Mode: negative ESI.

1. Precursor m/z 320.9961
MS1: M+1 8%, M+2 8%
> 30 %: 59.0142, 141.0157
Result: Reads as salt cluster ion (C8H12O8Na2K-). It comes off at 5.0 min.

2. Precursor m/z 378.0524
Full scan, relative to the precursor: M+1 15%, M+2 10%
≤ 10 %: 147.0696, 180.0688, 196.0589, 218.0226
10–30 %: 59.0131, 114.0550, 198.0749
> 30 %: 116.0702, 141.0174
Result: Fragments with one fitting formula: 116.0702 C5H10NO2-, 59.0131 C2H3O2-. No confident formula. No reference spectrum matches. It comes off at 5.0 min.

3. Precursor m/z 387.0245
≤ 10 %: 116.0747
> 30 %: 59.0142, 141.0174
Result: Reads as salt cluster ion (C10H15O10Na4-). It comes off at 5.0 min.

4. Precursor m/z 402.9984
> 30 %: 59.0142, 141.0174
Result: Reads as salt cluster ion (C8H15O12PNa3-). It comes off at 5.0 min.

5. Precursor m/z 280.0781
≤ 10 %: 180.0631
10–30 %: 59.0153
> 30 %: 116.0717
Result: Fragments with one fitting formula: 116.0717 C5H10NO2-, 59.0153 C2H3O2-. No confident formula. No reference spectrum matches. It comes off at 5.0 min.

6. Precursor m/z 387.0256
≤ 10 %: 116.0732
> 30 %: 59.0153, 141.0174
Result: Reads as salt cluster ion (C10H15O10Na4-). It comes off at 5.0 min.

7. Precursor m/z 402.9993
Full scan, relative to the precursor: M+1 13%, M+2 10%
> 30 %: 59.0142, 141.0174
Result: Reads as salt cluster ion (C8H15O12PNa3-). It comes off at 5.0 min.

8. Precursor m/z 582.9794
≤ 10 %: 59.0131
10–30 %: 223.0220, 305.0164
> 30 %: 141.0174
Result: Reads as salt cluster ion (C12H21O16PNa4K-). It comes off at 5.0 min.

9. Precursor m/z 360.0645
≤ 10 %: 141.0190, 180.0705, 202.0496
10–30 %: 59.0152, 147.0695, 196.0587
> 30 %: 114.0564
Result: Fragments with one fitting formula: 114.0564 C5H8NO2-, 59.0152 C2H3O2-. Candidate ion formulas, none certain: C12H14N3O10-, score 0.11. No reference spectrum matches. It comes off at 5.0 min.

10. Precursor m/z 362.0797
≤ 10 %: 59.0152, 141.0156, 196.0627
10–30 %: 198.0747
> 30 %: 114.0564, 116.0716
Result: Fragments with one fitting formula: 116.0716 C5H10NO2-, 114.0564 C5H8NO2-, 59.0152 C2H3O2-. No confident formula. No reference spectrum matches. It comes off at 5.0 min.

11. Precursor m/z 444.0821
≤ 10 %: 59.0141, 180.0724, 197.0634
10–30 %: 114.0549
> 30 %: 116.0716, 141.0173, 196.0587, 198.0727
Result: Fragments with one fitting formula: 116.0716 C5H10NO2-, 59.0141 C2H3O2-. No confident formula. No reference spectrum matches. It comes off at 5.0 min.

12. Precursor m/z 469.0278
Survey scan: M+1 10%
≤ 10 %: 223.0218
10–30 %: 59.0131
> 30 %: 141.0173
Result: Reads as salt cluster ion (C12H18O12Na5-). It comes off at 5.0 min.

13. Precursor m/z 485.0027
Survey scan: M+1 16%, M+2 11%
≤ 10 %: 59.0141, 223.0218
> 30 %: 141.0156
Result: Reads as salt cluster ion (C12H18O12Na4K-). It comes off at 5.0 min.

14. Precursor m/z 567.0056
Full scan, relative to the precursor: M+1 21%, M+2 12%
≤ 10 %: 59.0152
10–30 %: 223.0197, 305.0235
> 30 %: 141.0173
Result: Reads as salt cluster ion (C12H21O16PNa5-). It comes off at 5.0 min.

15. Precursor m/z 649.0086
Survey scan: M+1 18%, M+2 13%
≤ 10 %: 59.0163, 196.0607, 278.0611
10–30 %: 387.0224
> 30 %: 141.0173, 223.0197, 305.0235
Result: Reads as salt cluster ion (C14H24O18PNa6-). It comes off at 5.0 min.

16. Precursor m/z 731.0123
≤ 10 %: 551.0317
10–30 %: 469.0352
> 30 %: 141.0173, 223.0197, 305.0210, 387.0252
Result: Reads as salt cluster ion (C16H27O20PNa7-). It comes off at 5.0 min.

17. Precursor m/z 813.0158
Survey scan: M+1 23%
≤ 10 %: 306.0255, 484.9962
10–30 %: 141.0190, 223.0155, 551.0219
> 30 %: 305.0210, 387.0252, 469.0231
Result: Reads as salt cluster ion (C20H30O20Na8K-). It comes off at 5.0 min.

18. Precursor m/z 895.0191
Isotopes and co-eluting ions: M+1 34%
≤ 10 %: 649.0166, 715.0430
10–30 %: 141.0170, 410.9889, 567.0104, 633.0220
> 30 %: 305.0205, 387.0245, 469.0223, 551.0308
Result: Reads as salt cluster ion (C22H33O22Na9K-). It comes off at 5.0 min.

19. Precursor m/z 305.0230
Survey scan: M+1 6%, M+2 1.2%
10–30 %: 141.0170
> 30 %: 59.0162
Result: Reads as salt cluster ion (C8H12O8Na3-). This scan alone may not settle the call. It comes off at 5.1 min.

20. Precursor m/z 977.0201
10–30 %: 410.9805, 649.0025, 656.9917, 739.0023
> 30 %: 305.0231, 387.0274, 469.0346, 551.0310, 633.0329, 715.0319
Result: Reads as salt cluster ion (C22H36O26PNa10-). It comes off at 5.1 min.

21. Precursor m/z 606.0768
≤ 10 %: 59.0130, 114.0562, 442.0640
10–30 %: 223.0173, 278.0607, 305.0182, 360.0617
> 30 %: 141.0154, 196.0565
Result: Candidate ion formulas, none certain: C17H26N3O17P2-, score 0.13. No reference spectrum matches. It comes off at 5.1 min.

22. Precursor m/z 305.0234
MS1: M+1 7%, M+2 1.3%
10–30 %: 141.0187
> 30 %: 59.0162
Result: Reads as salt cluster ion (C8H12O8Na3-). This scan alone may not settle the call. It comes off at 5.1 min.

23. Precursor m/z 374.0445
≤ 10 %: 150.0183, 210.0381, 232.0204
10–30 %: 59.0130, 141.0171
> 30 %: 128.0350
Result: Candidate ion formulas, none certain: C16H12N3O6S-, score 0.54. Top candidate: [M-H]- of C16H13N3O6S. Under C16H12N3O6S-: peaks explained: 210.0381 C13H8NS-, 128.0350 C5H6NO3-, 59.0130 C2H3O2-. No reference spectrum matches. It comes off at 5.1 min.

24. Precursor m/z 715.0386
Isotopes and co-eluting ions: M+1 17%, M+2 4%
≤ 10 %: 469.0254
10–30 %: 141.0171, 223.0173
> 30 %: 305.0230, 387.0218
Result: Reads as salt cluster ion (C18H27O18Na8-). It comes off at 5.1 min.

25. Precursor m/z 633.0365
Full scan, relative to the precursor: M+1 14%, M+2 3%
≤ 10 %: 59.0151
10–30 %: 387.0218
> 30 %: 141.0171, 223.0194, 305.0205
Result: Reads as salt cluster ion (C16H24O16Na7-). It comes off at 5.1 min.

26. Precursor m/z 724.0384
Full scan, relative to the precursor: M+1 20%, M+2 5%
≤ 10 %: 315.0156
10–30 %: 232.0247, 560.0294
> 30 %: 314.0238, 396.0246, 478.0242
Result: Candidate ion formulas, none certain: C31H18NO20-, score 0.29. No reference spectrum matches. It comes off at 5.1 min.

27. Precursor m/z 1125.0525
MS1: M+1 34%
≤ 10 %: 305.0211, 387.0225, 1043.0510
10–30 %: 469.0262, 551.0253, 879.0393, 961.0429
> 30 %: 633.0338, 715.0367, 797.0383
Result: Reads as salt cluster ion (C28H42O28Na13-). It comes off at 5.1 min.

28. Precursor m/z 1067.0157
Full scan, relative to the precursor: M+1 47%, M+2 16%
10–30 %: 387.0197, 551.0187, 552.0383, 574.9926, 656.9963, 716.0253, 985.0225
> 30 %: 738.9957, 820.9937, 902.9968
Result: Reads as salt cluster ion (C24H39O28Na11K-). It comes off at 5.1 min.

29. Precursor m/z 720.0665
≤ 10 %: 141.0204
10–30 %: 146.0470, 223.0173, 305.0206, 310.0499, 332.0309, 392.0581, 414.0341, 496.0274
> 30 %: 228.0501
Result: Candidate ion formulas, none certain: C22H27NO24P-, score 0.09. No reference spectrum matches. It comes off at 5.2 min.

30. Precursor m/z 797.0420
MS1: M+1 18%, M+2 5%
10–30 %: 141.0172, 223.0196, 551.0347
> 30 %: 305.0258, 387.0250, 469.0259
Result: Reads as salt cluster ion (C20H30O20Na9-). It comes off at 5.2 min.

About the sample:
Source: Homo sapiens
Instrument: ABI Sciex 6600 TripleTOF
Study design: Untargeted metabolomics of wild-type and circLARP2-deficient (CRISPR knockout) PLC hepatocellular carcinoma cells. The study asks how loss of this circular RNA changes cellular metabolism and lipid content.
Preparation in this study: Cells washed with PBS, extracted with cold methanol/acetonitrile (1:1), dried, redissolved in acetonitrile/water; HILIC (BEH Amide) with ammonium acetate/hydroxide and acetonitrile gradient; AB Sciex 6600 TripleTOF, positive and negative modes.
Sample: material: Cultured cells; genotype: circLARP2 knockout; strain: PLC/PRF/5 (PLC) hepatocellular carcinoma cell line; chromatography: HILIC; ACQUITY UPLC BEH Amide (100 x 2.1mm,1.7um)
Project: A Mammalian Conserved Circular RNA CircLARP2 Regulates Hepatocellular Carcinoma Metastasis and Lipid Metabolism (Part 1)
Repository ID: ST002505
